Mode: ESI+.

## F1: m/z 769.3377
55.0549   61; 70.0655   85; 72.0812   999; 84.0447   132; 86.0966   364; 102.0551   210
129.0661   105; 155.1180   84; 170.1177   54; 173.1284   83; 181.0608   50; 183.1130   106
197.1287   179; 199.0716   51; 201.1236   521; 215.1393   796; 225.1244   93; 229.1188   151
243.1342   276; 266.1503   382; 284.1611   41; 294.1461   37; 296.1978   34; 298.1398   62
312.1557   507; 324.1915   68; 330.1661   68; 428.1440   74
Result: Small ions: 173.1284 C8H17N2O2+, 170.1177 C9H16NO2+, 155.1180 C8H15N2O+, 129.0661 C5H9N2O2+, 102.0551 C4H8NO2+, 86.0966 C5H12N+, 84.0447 C4H6NO+, 72.0812 C4H10N+, 70.0655 C4H8N+, 55.0549 C4H7+. It comes off at 350 s.

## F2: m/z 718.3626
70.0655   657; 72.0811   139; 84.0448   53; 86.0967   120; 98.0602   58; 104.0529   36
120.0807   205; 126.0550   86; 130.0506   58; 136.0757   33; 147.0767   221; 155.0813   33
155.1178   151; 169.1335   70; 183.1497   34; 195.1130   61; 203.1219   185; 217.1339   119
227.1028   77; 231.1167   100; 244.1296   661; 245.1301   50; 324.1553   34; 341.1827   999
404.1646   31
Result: Tentatively CSCCC(NC(=O)C(N)C(C)C)C(=O)NC(Cc1ccccc1)C(=O)N1CCCC1C(=O)N1CCCC1C(=O)NC(CCC(N)=O)C(=O)O or a related isomer (C34H51N7O8S, [M+H]+). Estimated probability 0.58. It comes off at 353 s.
Ranked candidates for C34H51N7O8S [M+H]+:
- CSCCC(NC(=O)C(N)C(C)C)C(=O)NC(Cc1ccccc1)C(=O)N1CCCC1C(=O)N1CCCC1C(=O)NC(CCC(N)=O)C(=O)O, p=0.58
- not listed, p=0.42
Peak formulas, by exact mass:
- 70.0655: C4H8N+
- 72.0811: C4H10N+
- 84.0448: C4H6NO+
- 86.0967: C5H12N+
- 98.0602: C5H8NO+
- 120.0807: C8H10N+
- 126.0550: C6H8NO2+
- 130.0506: C5H8NO3+
- 147.0767: C5H11N2O3+
- 155.1178: C8H15N2O+
- 169.1335: C9H17N2O+
- 195.1130: C10H15N2O2+
- 203.1219: C9H19N2OS+
- 217.1339: C13H17N2O+
- 227.1028: C10H15N2O4+
- 244.1296: C10H18N3O4+
- 341.1827: C15H25N4O5+

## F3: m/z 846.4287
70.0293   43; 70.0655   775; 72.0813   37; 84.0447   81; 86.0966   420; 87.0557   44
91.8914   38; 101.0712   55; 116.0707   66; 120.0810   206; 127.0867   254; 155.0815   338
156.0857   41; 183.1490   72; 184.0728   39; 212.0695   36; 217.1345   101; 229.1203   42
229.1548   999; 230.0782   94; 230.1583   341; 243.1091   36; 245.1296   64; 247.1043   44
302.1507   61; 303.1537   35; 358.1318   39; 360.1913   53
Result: Small ions: 155.0815 C7H11N2O2+, 127.0867 C6H11N2O+, 120.0810 C8H10N+, 116.0707 C5H10NO2+, 101.0712 C4H9N2O+, 86.0966 C5H12N+, 84.0447 C4H6NO+, 70.0655 C4H8N+. It comes off at 369 s.

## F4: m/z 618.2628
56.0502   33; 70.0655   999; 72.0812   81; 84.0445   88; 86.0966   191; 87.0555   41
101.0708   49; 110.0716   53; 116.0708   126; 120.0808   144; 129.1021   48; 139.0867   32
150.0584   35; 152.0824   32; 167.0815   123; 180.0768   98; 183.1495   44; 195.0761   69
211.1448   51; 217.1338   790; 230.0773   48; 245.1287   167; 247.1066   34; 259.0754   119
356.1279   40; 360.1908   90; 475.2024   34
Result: Likely formula C29H39N5O8S ([M+H]+, ion C29H40N5O8S+). Estimated probability 0.72. It comes off at 373 s.
Peak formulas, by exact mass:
- 70.0655: C4H8N+
- 72.0812: C4H10N+
- 84.0445: C4H6NO+
- 86.0966: C5H12N+
- 87.0555: C3H7N2O+
- 101.0708: C4H9N2O+
- 110.0716: C5H8N3+
- 116.0708: C5H10NO2+
- 120.0808: C8H10N+
- 129.1021: C6H13N2O+
- 167.0815: C8H11N2O2+
- 180.0768: C8H10N3O2+
- 183.1495: C10H19N2O+
- 195.0761: C9H11N2O3+
- 211.1448: C11H19N2O2+
- 217.1338: C13H17N2O+
- 230.0773: C8H12N3O5+
- 245.1287: C14H17N2O2+
- 356.1279: C15H22N3O5S+

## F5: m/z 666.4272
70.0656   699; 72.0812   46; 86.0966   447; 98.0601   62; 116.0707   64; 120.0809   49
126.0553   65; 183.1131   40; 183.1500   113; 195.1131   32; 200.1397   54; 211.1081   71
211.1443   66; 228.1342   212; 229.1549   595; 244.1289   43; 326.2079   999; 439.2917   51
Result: Small ions: 126.0553 C6H8NO2+, 116.0707 C5H10NO2+, 98.0601 C5H8NO+, 86.0966 C5H12N+, 70.0656 C4H8N+. It comes off at 382 s.

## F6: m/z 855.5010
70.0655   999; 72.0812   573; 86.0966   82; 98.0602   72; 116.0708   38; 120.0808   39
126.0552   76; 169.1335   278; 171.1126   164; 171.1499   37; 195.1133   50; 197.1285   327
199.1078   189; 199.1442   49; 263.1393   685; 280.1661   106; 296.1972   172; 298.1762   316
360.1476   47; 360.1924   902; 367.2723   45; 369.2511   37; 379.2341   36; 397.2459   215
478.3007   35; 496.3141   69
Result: Tentatively CC(C)C(NC(=O)C(NC(=O)C1CCCN1C(=O)C(N)C(C)O)C(C)C)C(=O)NC(C(=O)N1CCCC1C(=O)N1CCCC1C(=O)NC(Cc1ccccc1)C(=O)O)C(C)C or a related isomer (C43H66N8O10, [M+H]+). Likely class: Polypeptides. Estimated probability 0.51. It comes off at 395 s.
Ranked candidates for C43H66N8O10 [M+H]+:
- CC(C)C(NC(=O)C(NC(=O)C1CCCN1C(=O)C(N)C(C)O)C(C)C)C(=O)NC(C(=O)N1CCCC1C(=O)N1CCCC1C(=O)NC(Cc1ccccc1)C(=O)O)C(C)C, p=0.51
- not listed, p=0.49
Peak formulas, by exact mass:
- 70.0655: C4H8N+
- 72.0812: C4H10N+
- 86.0966: C5H12N+
- 98.0602: C5H8NO+
- 126.0552: C6H8NO2+
- 169.1335: C9H17N2O+
- 171.1126: C8H15N2O2+
- 195.1133: C10H15N2O2+
- 197.1285: C10H17N2O2+
- 199.1078: C9H15N2O3+
- 199.1442: C10H19N2O2+
- 263.1393: C14H19N2O3+
- 280.1661: C14H22N3O3+
- 296.1972: C15H26N3O3+
- 298.1762: C14H24N3O4+
- 360.1476: C8H22N7O9+
- 496.3141: C24H42N5O6+

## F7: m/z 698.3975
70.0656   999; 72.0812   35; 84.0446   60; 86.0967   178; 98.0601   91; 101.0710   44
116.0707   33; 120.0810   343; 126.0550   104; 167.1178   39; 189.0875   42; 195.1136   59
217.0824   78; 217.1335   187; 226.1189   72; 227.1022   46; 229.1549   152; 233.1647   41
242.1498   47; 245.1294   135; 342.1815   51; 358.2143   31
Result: Small ions: 126.0550 C6H8NO2+, 120.0810 C8H10N+, 98.0601 C5H8NO+, 86.0967 C5H12N+, 84.0446 C4H6NO+, 70.0656 C4H8N+. It comes off at 397 s.

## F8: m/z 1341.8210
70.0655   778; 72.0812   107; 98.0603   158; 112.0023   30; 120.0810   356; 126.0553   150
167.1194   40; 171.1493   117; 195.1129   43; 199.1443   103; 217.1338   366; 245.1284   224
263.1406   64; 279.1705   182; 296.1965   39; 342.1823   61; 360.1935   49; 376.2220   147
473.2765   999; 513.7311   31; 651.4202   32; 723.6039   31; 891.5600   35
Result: Tentatively CC(C)CC(NC(=O)C(Cc1ccccc1)NC(=O)C1CCCN1C(=O)C1CCCN1C(=O)C(NC(=O)C(N)C(C)C)C(C)C)C(=O)O or a related isomer (C35H54N6O7, [2M+H]+). This ion alone may not settle the call. Estimated probability 0.50. It comes off at 407 s.
Peak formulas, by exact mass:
- 70.0655: C4H8N+
- 72.0812: C4H10N+
- 98.0603: C5H8NO+
- 120.0810: C8H10N+
- 126.0553: C6H8NO2+
- 171.1493: C9H19N2O+
- 195.1129: C10H15N2O2+
- 199.1443: C10H19N2O2+
- 217.1338: C13H17N2O+
- 245.1284: C14H17N2O2+
- 279.1705: C15H23N2O3+
- 342.1823: C19H24N3O3+

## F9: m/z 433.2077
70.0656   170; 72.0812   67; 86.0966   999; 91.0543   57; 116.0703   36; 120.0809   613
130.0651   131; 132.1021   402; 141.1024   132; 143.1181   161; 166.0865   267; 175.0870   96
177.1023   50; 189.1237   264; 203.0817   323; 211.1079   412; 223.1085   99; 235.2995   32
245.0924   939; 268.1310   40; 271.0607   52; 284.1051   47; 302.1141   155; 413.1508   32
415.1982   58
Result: Likely formula C21H28N4O6 ([M+H]+, ion C21H29N4O6+). Estimated probability 0.74. It comes off at 422 s.
Peak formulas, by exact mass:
- 70.0656: C4H8N+
- 72.0812: C4H10N+
- 86.0966: C5H12N+
- 91.0543: C7H7+
- 120.0809: C8H10N+
- 130.0651: C9H8N+
- 132.1021: C6H14NO2+
- 141.1024: C7H13N2O+
- 143.1181: C7H15N2O+
- 166.0865: C9H12NO2+
- 175.0870: C10H11N2O+
- 177.1023: C10H13N2O+
- 189.1237: C8H17N2O3+
- 203.0817: C11H11N2O2+
- 211.1079: C10H15N2O3+
- 223.1085: C11H15N2O3+
- 245.0924: C13H13N2O3+
- 271.0607: C15H11O5+
- 302.1141: C15H16N3O4+
- 415.1982: C21H27N4O5+ (H2O lost)

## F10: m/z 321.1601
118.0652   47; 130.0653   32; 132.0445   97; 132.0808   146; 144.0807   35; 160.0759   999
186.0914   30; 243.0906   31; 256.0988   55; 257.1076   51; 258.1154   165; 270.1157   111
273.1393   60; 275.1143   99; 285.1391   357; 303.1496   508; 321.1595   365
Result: Tentatively OCCc1c(-c2[nH]c3ccccc3c2CCO)[nH]c2ccccc12 (C20H20N2O2, [M+H]+). Likely class: Indoles and derivatives. Estimated probability 0.52. It comes off at 425 s.
Ranked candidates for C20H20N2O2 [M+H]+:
- OCCc1c(-c2[nH]c3ccccc3c2CCO)[nH]c2ccccc12, p=0.52
- CC(O)(c1[nH]c2ccccc2c1CCO)c1c[nH]c2ccccc12 (in silico), p=0.03
- not listed, p=0.45
Peak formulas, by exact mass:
- 118.0652: C8H8N+
- 132.0445: C8H6NO+
- 132.0808: C9H10N+
- 160.0759: C10H10NO+
- 257.1076: C18H13N2+ (C2H8O2 lost)
- 258.1154: C18H14N2+•
- 270.1157: C19H14N2+•
- 273.1393: C19H17N2+ (CH4O2 lost)
- 285.1391: C20H17N2+ (2 H2O lost)
- 303.1496: C20H19N2O+ (H2O lost)
- 321.1595: C20H21N2O2+ precursor

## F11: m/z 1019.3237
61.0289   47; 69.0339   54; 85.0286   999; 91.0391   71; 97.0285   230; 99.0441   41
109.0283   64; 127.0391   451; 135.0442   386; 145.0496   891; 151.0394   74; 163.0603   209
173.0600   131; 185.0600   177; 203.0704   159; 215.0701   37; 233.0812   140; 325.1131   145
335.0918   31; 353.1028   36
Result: Small ions: 163.0603 C6H11O5+, 145.0496 C6H9O4+, 127.0391 C6H7O3+, 109.0283 C6H5O2+, 97.0285 C5H5O2+, 91.0391 C3H7O3+, 85.0286 C4H5O2+, 69.0339 C4H5O+. It comes off at 430 s.

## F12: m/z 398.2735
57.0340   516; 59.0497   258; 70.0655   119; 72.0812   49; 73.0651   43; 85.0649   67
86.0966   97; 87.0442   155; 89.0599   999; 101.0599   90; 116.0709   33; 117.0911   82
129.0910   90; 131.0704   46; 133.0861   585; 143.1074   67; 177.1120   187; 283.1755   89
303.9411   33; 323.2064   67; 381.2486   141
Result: Small ions: 143.1074 C8H15O2+, 133.0861 C6H13O3+, 129.0910 C7H13O2+, 117.0911 C6H13O2+, 101.0599 C5H9O2+, 89.0599 C4H9O2+, 87.0442 C4H7O2+, 86.0966 C5H12N+, 85.0649 C5H9O+, 70.0655 C4H8N+, 59.0497 C3H7O+, 57.0340 C3H5O+. It comes off at 431 s.

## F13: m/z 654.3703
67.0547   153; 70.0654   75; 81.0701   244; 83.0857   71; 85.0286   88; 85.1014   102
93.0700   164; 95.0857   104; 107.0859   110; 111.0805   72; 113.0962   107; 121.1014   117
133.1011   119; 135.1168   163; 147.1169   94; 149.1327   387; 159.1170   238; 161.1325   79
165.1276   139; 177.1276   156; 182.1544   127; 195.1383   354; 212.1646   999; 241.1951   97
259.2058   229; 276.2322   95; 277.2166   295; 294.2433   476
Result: Formula candidates: C30H56NO14+ 0.81. Under C30H56NO14+: peaks explained: 294.2433 C18H32NO2+, 277.2166 C18H29O2+, 276.2322 C18H30NO+, 259.2058 C18H27O+, 241.1951 C18H25+, 212.1646 C12H22NO2+, 195.1383 C12H19O2+, 182.1544 C11H20NO+, 177.1276 C12H17O+, 165.1276 C11H17O+, 161.1325 C12H17+, 159.1170 C12H15+, 149.1327 C11H17+, 147.1169 C11H15+, 135.1168 C10H15+, 133.1011 C10H13+, 121.1014 C9H13+, 113.0962 C7H13O+, 111.0805 C7H11O+, 107.0859 C8H11+, 95.0857 C7H11+, 93.0700 C7H9+, 85.1014 C6H13+, 85.0286 C4H5O2+, 83.0857 C6H11+, 81.0701 C6H9+, 67.0547 C5H7+. It comes off at 432 s.

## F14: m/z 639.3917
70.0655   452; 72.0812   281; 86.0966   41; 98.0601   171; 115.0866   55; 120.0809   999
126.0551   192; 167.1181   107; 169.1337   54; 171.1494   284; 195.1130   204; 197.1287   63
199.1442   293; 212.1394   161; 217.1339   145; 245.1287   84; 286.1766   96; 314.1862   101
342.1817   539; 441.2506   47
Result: Small ions: 171.1494 C9H19N2O+, 169.1337 C9H17N2O+, 167.1181 C9H15N2O+, 126.0551 C6H8NO2+, 120.0809 C8H10N+, 115.0866 C5H11N2O+, 98.0601 C5H8NO+, 72.0812 C4H10N+, 70.0655 C4H8N+. Formula candidates: C39H51N4O4+ 0.14. It comes off at 433 s.

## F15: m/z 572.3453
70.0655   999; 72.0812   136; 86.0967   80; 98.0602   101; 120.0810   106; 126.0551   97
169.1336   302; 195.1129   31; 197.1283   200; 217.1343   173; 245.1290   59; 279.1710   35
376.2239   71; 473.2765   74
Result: Tentatively CC(C)CC(NC(=O)C(Cc1ccccc1)NC(=O)C1CCCN1C(=O)C1CCCN1C(=O)C(N)C(C)C)C(=O)O or a related isomer (C30H45N5O6, [M+H]+). Estimated probability 0.59. It comes off at 435 s.
Ranked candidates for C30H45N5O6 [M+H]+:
- CC(C)CC(NC(=O)C(Cc1ccccc1)NC(=O)C1CCCN1C(=O)C1CCCN1C(=O)C(N)C(C)C)C(=O)O, p=0.59
- not listed, p=0.41
Peak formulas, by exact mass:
- 70.0655: C4H8N+
- 72.0812: C4H10N+
- 86.0967: C5H12N+
- 98.0602: C5H8NO+
- 120.0810: C8H10N+
- 126.0551: C6H8NO2+
- 169.1336: C9H17N2O+
- 197.1283: C10H17N2O2+
- 217.1343: C13H17N2O+
- 245.1290: C14H17N2O2+
- 376.2239: C20H30N3O4+
- 473.2765: C25H37N4O5+ (C5H9NO lost)

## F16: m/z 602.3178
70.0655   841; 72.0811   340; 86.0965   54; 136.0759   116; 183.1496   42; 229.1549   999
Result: Small ions: 136.0759 C8H10NO+, 86.0965 C5H12N+, 72.0811 C4H10N+, 70.0655 C4H8N+. It comes off at 435 s.

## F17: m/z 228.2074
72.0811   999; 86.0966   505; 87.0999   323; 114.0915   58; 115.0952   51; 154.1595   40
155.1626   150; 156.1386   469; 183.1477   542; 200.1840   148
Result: Tentative composition C12H26N3O+. The call may need more than this one scan. Estimated probability 0.77. It comes off at 441 s.
Peak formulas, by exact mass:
- 72.0811: C4H10N+
- 86.0966: C5H12N+
- 114.0915: C6H12NO+
- 154.1595: C10H20N+ (C2H6N2O lost)
- 156.1386: C9H18NO+ (C3H8N2 lost)

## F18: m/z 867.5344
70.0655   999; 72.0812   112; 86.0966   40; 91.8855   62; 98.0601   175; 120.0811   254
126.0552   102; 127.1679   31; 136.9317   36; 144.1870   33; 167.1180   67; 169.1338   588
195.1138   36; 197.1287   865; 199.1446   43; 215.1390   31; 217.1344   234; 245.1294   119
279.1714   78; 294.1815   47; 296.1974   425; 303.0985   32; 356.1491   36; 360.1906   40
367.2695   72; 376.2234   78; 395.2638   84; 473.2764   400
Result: Likely formula C45H70N8O9 ([M+H]+, ion C45H71N8O9+). Estimated probability 0.86. It comes off at 446 s.
Peak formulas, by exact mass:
- 70.0655: C4H8N+
- 72.0812: C4H10N+
- 86.0966: C5H12N+
- 98.0601: C5H8NO+
- 120.0811: C8H10N+
- 126.0552: C6H8NO2+
- 167.1180: C9H15N2O+
- 169.1338: C9H17N2O+
- 197.1287: C10H17N2O2+
- 199.1446: C10H19N2O2+
- 217.1344: C13H17N2O+
- 245.1294: C14H17N2O2+
- 279.1714: C15H23N2O3+
- 294.1815: C15H24N3O3+
- 296.1974: C15H26N3O3+
- 395.2638: C19H39O8+

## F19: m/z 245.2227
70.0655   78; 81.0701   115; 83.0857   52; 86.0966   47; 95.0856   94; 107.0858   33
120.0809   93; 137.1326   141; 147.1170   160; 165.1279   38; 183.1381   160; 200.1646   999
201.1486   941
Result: Precursor loses C2H7N to 200.1646. Small ions: 137.1326 C10H17+, 95.0856 C7H11+, 83.0857 C6H11+, 81.0701 C6H9+, 70.0655 C4H8N+. It comes off at 449 s.

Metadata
Source: Bacteroides thetaiotaomicron
MS platform: Q Exactive
Preparation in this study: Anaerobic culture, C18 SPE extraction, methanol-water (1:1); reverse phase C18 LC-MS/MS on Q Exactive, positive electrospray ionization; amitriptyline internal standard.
Strain: VPI-5482
Method: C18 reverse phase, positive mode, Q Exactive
Medium: PSB
Extract: C18 SPE, methanol-water (1:1)
Time: 72 h
Treatment: Buns extract
Study: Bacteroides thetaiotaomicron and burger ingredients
